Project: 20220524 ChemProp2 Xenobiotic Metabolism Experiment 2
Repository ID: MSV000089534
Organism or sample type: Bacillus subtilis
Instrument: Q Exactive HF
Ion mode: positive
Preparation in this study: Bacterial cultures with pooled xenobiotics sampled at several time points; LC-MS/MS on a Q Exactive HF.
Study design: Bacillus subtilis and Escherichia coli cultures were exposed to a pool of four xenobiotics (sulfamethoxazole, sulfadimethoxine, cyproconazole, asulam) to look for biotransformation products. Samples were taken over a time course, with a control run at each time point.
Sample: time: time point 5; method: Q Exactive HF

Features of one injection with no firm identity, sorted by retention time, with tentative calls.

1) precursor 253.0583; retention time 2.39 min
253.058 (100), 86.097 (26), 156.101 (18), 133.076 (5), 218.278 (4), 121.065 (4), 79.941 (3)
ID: Ion formula C12H10N2NaO3+; adduct and structure open. Another ion of the same compound would help confirm this.

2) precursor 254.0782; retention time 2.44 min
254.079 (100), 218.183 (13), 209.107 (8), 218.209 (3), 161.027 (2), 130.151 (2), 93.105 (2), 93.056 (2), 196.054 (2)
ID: Ion formula probably C13H13NNaO3+. Another ion of the same compound would help confirm this.

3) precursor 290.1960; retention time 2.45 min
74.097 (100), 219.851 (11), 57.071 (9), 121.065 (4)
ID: Ion formula C14H28NO5+; adduct and structure open. A better scan would help confirm this. Confidence 0.94.
